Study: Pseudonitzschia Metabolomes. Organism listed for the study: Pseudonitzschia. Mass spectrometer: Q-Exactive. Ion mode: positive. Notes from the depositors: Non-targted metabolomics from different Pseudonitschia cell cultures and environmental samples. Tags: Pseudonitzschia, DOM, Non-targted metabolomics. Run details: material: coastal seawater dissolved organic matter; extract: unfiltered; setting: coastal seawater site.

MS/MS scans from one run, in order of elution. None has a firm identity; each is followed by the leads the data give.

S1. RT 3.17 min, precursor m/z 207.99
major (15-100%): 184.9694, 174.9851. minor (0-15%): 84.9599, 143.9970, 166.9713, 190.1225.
Reads as inorganic or metal-containing ion. Estimated probability 0.80.

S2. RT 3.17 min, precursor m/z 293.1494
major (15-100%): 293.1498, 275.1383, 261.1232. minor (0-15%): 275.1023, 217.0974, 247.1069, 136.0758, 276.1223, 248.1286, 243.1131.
Not annotated.

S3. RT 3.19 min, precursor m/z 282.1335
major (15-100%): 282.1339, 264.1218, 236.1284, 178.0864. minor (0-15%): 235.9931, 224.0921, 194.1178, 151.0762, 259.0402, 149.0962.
By mass alone: 151.0762 C9H11O2+.

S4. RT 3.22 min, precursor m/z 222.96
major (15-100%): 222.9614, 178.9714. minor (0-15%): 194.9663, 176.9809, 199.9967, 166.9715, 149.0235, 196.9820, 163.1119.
Reads as inorganic or metal-containing ion. Estimated probability 0.80.

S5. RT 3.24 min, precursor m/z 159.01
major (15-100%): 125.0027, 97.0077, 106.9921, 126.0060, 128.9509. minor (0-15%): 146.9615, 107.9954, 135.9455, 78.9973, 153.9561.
Probably not a sample metabolite as such: calcium adduct ion, CaC6H5N3+. Estimated probability 0.62.

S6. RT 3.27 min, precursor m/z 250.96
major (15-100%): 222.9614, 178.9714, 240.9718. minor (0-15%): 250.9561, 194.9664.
Reads as inorganic or metal-containing ion. Estimated probability 0.80.

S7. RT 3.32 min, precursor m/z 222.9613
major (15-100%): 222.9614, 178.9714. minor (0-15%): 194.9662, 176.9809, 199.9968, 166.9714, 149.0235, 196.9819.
Reads as inorganic or metal-containing ion. Estimated probability 0.80.

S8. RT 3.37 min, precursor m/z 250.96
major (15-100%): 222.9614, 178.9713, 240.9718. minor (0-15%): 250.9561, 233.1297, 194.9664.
Reads as inorganic or metal-containing ion. Estimated probability 0.80.

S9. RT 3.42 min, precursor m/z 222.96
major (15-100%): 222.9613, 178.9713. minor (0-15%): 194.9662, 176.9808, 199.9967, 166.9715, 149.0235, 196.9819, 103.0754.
Reads as inorganic or metal-containing ion. Estimated probability 0.80.

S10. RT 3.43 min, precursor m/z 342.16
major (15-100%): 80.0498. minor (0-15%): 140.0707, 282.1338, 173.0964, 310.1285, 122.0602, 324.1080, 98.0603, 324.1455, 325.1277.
By mass alone: 122.0602 C7H8NO+, 98.0603 C5H8NO+, 80.0498 C5H6N+.

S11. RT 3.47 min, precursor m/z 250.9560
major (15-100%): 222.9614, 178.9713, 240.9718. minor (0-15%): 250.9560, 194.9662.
Reads as inorganic or metal-containing ion. Estimated probability 0.80.

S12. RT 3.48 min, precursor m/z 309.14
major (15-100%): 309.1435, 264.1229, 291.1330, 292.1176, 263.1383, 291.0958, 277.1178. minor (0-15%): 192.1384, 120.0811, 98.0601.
Probably not a sample metabolite as such: calcium adduct ion, CaC10H27N3O3S+. Estimated probability 0.53.

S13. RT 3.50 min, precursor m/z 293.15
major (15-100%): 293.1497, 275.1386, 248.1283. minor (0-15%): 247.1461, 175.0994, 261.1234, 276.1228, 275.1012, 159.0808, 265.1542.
No annotation.

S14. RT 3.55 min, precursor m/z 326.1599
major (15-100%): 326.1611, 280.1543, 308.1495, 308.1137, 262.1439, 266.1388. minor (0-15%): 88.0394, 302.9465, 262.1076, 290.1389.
By mass alone: 88.0394 C3H6NO2+.

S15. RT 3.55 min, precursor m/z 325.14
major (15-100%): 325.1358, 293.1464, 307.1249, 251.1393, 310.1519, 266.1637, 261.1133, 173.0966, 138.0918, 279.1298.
By mass alone: 138.0918 C8H12NO+.

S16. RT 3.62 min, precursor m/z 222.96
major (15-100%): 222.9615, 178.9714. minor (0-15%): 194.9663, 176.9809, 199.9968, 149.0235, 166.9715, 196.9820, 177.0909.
Reads as inorganic or metal-containing ion. Estimated probability 0.80.

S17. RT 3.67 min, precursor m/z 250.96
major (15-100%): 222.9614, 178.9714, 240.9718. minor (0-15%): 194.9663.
Reads as inorganic or metal-containing ion. Estimated probability 0.80.

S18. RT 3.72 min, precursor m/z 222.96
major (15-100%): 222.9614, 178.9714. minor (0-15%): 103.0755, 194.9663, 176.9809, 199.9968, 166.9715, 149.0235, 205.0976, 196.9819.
Reads as inorganic or metal-containing ion. Estimated probability 0.80.

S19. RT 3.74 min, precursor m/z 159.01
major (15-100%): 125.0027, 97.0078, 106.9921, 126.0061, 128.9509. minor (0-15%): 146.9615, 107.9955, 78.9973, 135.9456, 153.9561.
Probably not a sample metabolite as such: calcium adduct ion, CaC6H5N3+. Estimated probability 0.62.

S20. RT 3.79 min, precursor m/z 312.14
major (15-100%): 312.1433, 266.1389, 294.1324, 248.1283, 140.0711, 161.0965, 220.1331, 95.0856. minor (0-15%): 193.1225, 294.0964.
By mass alone: 140.0711 C7H10NO2+, 95.0856 C7H11+.

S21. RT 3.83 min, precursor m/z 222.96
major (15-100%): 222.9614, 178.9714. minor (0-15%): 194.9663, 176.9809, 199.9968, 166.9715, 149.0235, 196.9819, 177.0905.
Reads as inorganic or metal-containing ion. Estimated probability 0.80.

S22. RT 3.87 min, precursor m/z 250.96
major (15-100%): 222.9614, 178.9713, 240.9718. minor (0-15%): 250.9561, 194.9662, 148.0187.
Reads as inorganic or metal-containing ion. Estimated probability 0.80.

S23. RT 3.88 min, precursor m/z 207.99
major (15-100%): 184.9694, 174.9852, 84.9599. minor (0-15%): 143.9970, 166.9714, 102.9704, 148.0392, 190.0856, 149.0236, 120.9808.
Reads as inorganic or metal-containing ion. Estimated probability 0.80.

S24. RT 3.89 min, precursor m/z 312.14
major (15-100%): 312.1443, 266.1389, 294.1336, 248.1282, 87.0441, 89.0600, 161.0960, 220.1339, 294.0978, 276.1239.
By mass alone: 89.0600 C4H9O2+, 87.0441 C4H7O2+.

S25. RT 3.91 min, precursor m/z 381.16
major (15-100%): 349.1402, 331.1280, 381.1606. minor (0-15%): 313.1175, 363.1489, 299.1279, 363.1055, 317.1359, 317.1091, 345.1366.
Probably not a sample metabolite as such: calcium adduct ion, CaC13H31N3O5S+. A better scan would help confirm this. Estimated probability 0.71.

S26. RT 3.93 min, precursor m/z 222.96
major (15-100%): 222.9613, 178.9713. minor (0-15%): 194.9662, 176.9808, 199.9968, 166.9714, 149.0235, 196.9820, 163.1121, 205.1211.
Reads as inorganic or metal-containing ion. Estimated probability 0.80.

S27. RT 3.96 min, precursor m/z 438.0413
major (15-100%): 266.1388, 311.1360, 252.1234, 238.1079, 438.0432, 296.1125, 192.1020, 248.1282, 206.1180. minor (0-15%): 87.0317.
No confident match or formula.

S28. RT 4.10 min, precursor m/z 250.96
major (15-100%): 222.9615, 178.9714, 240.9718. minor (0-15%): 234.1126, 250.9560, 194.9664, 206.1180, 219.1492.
Reads as inorganic or metal-containing ion. Estimated probability 0.80.

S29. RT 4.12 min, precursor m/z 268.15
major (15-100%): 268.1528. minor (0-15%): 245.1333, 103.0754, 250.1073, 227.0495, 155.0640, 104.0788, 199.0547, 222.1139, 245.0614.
Unassigned.

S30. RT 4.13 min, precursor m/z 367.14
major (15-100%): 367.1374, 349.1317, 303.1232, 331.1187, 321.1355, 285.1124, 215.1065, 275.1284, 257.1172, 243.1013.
Unknown.

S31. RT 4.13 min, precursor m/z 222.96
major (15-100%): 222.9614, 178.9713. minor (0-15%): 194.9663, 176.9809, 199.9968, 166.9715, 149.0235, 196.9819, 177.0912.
Reads as inorganic or metal-containing ion. Estimated probability 0.80.

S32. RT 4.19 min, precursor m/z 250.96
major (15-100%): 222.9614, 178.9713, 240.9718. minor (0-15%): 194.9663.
Reads as inorganic or metal-containing ion. Estimated probability 0.80.

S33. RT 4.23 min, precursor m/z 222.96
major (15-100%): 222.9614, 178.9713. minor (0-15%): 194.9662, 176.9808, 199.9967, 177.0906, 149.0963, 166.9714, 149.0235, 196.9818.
Reads as inorganic or metal-containing ion. Estimated probability 0.80.

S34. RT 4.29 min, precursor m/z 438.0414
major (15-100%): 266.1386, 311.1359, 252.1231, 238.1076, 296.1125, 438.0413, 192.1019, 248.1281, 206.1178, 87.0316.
Unassigned.
